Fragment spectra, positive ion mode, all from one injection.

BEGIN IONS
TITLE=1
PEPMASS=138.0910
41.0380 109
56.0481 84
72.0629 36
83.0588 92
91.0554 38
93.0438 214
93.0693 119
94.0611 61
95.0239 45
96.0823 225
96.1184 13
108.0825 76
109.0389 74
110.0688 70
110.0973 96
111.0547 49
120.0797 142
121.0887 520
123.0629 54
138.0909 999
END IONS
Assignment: Likely formula C8H11NO ([M+H]+, ion C8H12NO+). (p = 0.81).
Possible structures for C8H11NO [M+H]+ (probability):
- 5-ethyl-1,4-dihydroazepin-7-one, CCC1=CC(=O)NC=CC1: 13%
- 5-oxa-1-azatricyclo[5.2.1.04,10]dec-7-ene, C1=C2COC3CCN(C1)C23: 10%
- N,N-Dimethylaniline N-oxide, C[N+](C)([O-])c1ccccc1: 7%
- not listed: 70%
Assigned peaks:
- m/z 41.0380 C3H5+
- m/z 93.0693 C7H9+
- m/z 110.0973 C7H12N+
- m/z 120.0797 C8H10N+
- m/z 121.0887 C8H11N+•
- m/z 138.0909 precursor

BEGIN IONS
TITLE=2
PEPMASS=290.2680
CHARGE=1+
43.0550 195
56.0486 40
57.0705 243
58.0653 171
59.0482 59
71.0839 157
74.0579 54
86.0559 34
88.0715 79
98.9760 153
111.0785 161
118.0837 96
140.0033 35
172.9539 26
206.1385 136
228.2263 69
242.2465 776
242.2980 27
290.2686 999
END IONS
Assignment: Likely formula C16H35NO3 ([M+H]+, ion C16H36NO3+). (p = 0.71).
Possible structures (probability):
- hydroxyhexadecanoate, CCCCCCCCCCCCCCC(O)C(=O)O as [M+NH4]+: 13%
- N,N-bis(2-hydroxyethyl)dodecan-1-amine oxide, CCCCCCCCCCCC[N+]([O-])(CCO)CCO as [M+H]+: 4%
- not listed: 83%
Assigned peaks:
- m/z 43.0550 C3H7+
- m/z 56.0486 C3H6N+
- m/z 57.0705 C4H9+
- m/z 58.0653 C3H8N+
- m/z 59.0482 C3H7O+
- m/z 242.2465 C15H32NO+
- m/z 290.2686 precursor

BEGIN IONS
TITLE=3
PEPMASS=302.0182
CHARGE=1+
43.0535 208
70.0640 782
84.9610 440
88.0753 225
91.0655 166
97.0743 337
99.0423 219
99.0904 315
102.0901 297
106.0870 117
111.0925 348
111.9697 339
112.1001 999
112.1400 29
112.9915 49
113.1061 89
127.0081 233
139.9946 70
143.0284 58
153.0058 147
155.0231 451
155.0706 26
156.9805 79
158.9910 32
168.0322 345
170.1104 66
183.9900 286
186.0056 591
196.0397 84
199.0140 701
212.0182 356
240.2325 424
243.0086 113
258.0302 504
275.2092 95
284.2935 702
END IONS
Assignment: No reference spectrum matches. No confident formula. Low-mass fragments fit 88.0753 C4H10NO+, 43.0535 C3H7+.

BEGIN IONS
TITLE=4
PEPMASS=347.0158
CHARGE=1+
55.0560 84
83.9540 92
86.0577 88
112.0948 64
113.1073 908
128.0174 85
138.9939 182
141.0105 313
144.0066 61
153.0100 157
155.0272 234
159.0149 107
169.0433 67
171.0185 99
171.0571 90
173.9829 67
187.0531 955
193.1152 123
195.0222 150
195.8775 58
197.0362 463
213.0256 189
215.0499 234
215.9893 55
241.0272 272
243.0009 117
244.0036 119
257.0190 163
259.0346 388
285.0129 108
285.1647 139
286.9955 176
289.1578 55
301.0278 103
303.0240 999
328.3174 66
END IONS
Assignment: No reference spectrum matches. No confident formula. Precursor loses C2H4O2 to 286.9955. Low-mass fragments fit 113.1073 C6H13N2+.

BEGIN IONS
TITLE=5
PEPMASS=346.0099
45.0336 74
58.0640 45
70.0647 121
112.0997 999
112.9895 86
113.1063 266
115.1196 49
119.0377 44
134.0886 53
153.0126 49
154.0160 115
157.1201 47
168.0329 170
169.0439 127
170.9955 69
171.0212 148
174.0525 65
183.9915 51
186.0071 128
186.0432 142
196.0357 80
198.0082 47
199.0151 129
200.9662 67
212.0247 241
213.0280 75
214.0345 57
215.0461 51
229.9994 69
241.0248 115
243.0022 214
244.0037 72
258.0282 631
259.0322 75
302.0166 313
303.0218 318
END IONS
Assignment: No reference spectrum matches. No confident formula. Low-mass fragments fit 113.1063 C6H13N2+, 70.0647 C4H8N+, 45.0336 C2H5O+.

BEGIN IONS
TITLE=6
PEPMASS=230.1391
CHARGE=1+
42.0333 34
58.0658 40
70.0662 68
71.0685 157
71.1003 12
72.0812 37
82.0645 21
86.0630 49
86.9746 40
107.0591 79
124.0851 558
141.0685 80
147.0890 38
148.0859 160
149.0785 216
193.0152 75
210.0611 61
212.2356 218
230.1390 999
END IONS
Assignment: Ion formula probably C12H16N5+. This spectrum alone may not be enough to confirm it.

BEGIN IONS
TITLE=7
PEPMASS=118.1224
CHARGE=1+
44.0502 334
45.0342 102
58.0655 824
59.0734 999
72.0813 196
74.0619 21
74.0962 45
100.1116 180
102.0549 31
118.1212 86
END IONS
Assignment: [M+H]+ of C6H15NO, probably N,N-Diethylethanolamine, CCN(CC)CCO. Class: Organonitrogen compounds. (p = 0.80).
Possible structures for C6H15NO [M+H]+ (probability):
- N,N-Diethylethanolamine, CCN(CC)CCO: 80%
- not listed: 20%
Assigned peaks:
- m/z 44.0502 C2H6N+
- m/z 45.0342 C2H5O+
- m/z 58.0655 C3H8N+
- m/z 72.0813 C4H10N+
- m/z 74.0962 C4H12N+
- m/z 100.1116 C6H14N+
- m/z 118.1212 precursor

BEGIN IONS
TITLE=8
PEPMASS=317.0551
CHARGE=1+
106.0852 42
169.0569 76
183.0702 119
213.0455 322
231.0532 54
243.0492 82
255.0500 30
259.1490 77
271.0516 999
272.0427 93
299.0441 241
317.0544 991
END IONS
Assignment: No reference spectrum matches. Ranked ion formulas (unconfirmed): C13H14N2NaO4S+ (75% of fragment height). Precursor loses H2O to 299.0441.

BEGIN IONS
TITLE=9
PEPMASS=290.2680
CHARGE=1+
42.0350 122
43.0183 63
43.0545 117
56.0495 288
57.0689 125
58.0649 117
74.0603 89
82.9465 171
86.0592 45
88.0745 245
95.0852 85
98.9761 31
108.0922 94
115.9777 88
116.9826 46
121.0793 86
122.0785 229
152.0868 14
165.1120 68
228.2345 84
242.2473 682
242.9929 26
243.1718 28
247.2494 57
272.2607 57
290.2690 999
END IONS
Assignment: Ion formula probably C16H36NO3+. This scan alone may not settle the call. (p = 0.84).
Possible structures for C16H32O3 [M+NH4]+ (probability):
- 16-hydroxypalmitic acid, O=C(O)CCCCCCCCCCCCCCCO: 8%
- hydroxyhexadecanoate, CCCCCCCCCCCCCCC(O)C(=O)O: 4%
- not listed: 88%
Assigned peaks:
- m/z 43.0183 C2H3O+
- m/z 43.0545 C3H7+
- m/z 56.0495 C3H6N+
- m/z 57.0689 C4H9+
- m/z 58.0649 C3H8N+
- m/z 74.0603 C3H8NO+
- m/z 86.0592 C4H8NO+
- m/z 95.0852 C7H11+
- m/z 242.2473 C15H32NO+
- m/z 290.2690 precursor

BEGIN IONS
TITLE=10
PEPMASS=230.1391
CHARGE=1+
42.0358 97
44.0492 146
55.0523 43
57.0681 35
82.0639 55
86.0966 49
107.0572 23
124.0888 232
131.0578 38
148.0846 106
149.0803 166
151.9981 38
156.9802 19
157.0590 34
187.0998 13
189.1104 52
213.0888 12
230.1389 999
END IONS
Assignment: Ion formula probably C12H16N5+. This spectrum alone may not be enough to confirm it.

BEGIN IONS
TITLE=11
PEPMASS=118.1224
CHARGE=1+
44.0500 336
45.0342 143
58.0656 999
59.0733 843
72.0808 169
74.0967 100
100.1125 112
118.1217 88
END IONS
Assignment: [M+H]+ of C6H15NO, probably N,N-Diethylethanolamine, CCN(CC)CCO. Class: Organonitrogen compounds. (p = 0.80).
Possible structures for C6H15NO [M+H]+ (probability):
- N,N-Diethylethanolamine, CCN(CC)CCO: 80%
- not listed: 20%
Assigned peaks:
- m/z 44.0500 C2H6N+
- m/z 45.0342 C2H5O+
- m/z 58.0656 C3H8N+
- m/z 72.0808 C4H10N+
- m/z 74.0967 C4H12N+
- m/z 100.1125 C6H14N+
- m/z 118.1217 precursor

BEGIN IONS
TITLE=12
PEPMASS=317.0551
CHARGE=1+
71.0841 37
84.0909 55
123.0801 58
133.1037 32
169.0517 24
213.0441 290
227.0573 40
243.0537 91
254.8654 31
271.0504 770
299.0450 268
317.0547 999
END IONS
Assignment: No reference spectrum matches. Ranked ion formulas (unconfirmed): C10H13N4O6S+ (75% of fragment height); C12H15Cl2N4O2+ (70% of fragment height). Precursor loses H2O to 299.0450, CH2O2 to 271.0504.

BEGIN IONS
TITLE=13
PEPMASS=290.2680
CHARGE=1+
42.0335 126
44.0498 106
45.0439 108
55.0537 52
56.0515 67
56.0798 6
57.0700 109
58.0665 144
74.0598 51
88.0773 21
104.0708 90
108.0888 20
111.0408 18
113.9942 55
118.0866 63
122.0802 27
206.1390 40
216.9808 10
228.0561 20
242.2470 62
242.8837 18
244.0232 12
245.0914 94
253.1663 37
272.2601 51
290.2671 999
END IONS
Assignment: Ion formula probably C16H36NO3+.

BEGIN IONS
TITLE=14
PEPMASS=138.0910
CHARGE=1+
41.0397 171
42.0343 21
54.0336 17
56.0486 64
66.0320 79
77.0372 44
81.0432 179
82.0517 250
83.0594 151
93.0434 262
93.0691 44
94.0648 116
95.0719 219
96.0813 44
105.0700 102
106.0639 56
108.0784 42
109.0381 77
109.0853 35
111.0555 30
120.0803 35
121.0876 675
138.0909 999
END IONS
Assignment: Likely formula C8H11NO ([M+H]+, ion C8H12NO+).

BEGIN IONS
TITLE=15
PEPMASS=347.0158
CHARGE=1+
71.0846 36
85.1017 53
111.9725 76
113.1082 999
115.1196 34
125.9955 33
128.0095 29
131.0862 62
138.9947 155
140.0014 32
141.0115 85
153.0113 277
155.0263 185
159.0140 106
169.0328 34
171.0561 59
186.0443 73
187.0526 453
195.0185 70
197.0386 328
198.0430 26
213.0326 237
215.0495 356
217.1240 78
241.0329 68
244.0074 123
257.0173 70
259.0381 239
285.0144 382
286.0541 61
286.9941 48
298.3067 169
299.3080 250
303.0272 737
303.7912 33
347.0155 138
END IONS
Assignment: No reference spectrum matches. No confident formula. Precursor loses CO2 to 303.0272. Low-mass fragments fit 131.0862 C10H11+, 113.1082 C6H13N2+, 85.1017 C6H13+.

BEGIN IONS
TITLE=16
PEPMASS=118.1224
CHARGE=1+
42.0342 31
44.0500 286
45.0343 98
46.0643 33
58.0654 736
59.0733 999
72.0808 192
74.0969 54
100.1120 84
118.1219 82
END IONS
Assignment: [M+H]+ of C6H15NO, probably N,N-Diethylethanolamine, CCN(CC)CCO. Class: Organonitrogen compounds. (p = 0.80).
Possible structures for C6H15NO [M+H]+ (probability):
- N,N-Diethylethanolamine, CCN(CC)CCO: 80%
- not listed: 20%
Assigned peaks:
- m/z 44.0500 C2H6N+
- m/z 45.0343 C2H5O+
- m/z 58.0654 C3H8N+
- m/z 72.0808 C4H10N+
- m/z 74.0969 C4H12N+
- m/z 100.1120 C6H14N+
- m/z 118.1219 precursor

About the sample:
Species: Homo sapiens
Instrument: 6545 Q-TOF LC/MS
Dataset: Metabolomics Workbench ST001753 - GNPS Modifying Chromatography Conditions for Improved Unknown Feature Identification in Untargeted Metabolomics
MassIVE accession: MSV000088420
